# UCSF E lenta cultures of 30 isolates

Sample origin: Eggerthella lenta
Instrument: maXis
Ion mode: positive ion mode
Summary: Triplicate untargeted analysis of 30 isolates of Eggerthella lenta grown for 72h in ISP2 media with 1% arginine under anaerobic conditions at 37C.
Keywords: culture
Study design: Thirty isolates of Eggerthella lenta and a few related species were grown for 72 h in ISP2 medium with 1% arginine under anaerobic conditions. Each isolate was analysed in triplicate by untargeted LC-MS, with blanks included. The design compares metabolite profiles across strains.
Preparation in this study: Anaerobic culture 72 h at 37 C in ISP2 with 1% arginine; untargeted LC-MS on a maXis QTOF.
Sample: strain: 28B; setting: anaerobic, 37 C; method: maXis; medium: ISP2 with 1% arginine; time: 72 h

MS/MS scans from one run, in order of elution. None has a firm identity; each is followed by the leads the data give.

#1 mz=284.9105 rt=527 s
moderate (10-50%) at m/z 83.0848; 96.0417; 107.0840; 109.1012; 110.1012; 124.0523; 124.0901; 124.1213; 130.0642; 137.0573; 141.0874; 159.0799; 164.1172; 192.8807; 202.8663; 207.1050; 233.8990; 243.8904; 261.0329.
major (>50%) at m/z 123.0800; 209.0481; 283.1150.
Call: Low-mass fragments fit 83.0848 C6H11+. Formula: undetermined. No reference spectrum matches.

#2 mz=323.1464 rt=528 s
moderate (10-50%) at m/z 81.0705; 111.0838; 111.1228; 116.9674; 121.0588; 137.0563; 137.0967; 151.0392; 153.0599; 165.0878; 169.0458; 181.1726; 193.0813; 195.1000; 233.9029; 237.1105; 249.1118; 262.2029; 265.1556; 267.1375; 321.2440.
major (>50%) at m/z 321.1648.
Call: Low-mass fragments fit 137.0967 C9H13O+, 81.0705 C6H9+. Formula: undetermined. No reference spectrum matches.

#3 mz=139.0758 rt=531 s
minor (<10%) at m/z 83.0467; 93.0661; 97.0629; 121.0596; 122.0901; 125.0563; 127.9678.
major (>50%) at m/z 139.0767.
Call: Tentative composition C8H11O2+.

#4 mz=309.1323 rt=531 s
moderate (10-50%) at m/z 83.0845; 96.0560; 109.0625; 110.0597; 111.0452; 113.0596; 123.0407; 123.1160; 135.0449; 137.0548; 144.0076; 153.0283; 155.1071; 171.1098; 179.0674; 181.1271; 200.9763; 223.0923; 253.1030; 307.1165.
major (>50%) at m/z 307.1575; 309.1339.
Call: Low-mass fragments fit 111.0452 C6H7O2+. Formula: undetermined. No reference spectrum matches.

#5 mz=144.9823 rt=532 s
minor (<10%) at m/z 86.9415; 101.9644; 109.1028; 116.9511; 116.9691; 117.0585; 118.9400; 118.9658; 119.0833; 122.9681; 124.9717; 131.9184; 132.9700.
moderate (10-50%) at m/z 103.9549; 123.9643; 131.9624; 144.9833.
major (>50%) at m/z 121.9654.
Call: Likely inorganic or metal-containing ion.

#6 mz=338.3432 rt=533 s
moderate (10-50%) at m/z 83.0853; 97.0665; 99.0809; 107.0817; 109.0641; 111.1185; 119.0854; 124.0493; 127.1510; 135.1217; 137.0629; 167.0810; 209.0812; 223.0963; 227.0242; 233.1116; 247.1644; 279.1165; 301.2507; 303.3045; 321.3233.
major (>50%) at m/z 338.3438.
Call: Tentative composition C22H44NO+. Some main peaks are unassigned, so the spectrum may be mixed.

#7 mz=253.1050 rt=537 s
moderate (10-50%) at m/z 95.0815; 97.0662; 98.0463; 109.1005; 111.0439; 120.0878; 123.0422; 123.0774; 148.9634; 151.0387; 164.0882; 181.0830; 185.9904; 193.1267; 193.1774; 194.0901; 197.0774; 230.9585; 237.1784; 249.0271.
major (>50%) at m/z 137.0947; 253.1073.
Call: Tentative composition C11H18NaO5+. This spectrum alone may not be enough to confirm it.

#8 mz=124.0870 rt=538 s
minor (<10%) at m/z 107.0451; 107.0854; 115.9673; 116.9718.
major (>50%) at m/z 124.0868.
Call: Composition C6H10N3+; not identified further. This scan alone may not settle the call.

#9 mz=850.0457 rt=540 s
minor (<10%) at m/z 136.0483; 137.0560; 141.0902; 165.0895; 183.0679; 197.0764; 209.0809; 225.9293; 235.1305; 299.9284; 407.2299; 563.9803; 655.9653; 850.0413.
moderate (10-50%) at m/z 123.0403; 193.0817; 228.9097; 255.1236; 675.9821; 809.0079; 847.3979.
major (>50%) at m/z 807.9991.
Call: Mass differences fit C3H6 to 807.9991. Formula: undetermined. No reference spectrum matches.

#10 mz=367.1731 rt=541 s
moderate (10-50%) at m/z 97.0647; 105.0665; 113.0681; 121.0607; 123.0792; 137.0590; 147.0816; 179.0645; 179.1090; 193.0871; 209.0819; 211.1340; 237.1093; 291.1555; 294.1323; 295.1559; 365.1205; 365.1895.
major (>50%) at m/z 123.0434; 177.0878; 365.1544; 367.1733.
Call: Tentative composition C19H23N6S+. This scan alone may not settle the call.

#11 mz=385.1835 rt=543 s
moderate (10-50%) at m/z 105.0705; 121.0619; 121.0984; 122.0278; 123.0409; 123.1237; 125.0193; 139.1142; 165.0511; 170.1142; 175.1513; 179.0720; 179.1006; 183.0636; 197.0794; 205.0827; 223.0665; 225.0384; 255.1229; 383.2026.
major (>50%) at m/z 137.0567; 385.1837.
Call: Low-mass fragments fit 105.0705 C8H9+. Formula: undetermined. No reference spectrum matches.

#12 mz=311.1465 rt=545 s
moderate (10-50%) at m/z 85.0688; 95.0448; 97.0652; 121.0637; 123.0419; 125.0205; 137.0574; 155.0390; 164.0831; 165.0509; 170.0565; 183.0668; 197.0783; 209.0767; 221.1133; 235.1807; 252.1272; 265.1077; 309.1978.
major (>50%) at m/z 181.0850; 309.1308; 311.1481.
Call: Tentative composition C14H24NaO6+. This scan alone may not settle the call.

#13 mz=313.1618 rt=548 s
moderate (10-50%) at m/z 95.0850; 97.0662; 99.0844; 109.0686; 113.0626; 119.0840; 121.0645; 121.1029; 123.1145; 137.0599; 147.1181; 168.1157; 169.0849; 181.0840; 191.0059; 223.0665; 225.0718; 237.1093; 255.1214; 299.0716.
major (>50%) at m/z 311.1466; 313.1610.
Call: Tentative composition C14H26NaO6+. This spectrum alone may not be enough to confirm it.

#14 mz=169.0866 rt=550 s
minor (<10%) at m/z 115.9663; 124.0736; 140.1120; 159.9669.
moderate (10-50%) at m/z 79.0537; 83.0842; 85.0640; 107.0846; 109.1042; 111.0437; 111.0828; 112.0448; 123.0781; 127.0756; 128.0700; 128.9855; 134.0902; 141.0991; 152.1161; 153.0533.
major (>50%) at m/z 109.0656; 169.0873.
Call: Composition C9H13O3+; not identified further.

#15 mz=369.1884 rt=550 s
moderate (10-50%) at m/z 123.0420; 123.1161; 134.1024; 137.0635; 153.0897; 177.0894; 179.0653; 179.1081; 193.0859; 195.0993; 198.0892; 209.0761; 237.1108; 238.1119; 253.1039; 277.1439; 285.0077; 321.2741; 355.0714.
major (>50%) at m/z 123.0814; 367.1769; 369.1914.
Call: Low-mass fragments fit 123.0814 C8H11O+. Formula: undetermined. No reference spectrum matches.

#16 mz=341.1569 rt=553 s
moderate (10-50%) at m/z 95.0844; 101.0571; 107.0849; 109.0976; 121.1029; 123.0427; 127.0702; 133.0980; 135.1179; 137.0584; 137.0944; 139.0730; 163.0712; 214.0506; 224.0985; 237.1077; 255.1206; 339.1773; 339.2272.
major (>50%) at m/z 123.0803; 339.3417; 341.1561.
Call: Tentative composition C15H26NaO7+. This spectrum alone may not be enough to confirm it.

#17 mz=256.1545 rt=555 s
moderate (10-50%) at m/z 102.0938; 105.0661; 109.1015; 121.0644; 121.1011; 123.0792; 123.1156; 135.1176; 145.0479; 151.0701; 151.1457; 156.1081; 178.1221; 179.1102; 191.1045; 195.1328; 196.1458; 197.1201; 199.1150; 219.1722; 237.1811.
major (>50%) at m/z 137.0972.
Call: Tentative composition C13H22NO4+. Some main peaks are unassigned, so the spectrum may be mixed.

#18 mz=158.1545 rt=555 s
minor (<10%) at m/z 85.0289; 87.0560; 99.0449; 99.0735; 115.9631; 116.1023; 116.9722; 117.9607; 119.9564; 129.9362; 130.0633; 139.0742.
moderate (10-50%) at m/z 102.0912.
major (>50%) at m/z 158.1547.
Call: Tentative composition C9H20NO+.

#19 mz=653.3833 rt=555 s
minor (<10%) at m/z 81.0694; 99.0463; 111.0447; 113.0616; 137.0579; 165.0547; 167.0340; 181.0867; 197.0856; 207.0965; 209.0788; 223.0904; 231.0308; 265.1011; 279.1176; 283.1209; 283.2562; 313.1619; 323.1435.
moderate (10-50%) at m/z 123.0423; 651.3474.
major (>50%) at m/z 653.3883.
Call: Low-mass fragments fit 111.0447 C6H7O2+, 81.0694 C6H9+. Formula: undetermined. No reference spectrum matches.

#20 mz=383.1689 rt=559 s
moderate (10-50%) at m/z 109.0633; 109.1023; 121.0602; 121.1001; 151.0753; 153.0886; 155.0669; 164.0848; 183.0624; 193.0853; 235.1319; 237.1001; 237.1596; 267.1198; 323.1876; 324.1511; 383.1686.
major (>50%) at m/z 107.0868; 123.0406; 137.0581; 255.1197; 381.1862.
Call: Tentative composition C19H27O8+. This spectrum alone may not be enough to confirm it. Some main peaks are unassigned, so the spectrum may be mixed.

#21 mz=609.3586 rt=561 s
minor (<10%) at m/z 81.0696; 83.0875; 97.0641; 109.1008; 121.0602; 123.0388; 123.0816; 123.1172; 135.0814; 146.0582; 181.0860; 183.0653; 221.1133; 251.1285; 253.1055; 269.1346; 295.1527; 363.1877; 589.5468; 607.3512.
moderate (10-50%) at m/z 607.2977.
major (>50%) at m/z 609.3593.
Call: Low-mass fragments fit 135.0814 C9H11O+, 123.1172 C9H15+, 123.0816 C8H11O+, 109.1008 C8H13+, 81.0696 C6H9+. Formula: undetermined. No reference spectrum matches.

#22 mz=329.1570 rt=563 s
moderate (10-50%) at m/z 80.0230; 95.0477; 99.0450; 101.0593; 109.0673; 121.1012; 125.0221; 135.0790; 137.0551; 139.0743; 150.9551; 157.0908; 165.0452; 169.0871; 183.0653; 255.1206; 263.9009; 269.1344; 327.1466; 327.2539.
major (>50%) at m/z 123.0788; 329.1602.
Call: Mass differences fit C2H4O2 to 269.1344. Low-mass fragments fit 121.1012 C9H13+, 99.0450 C5H7O2+. Formula: undetermined. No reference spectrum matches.
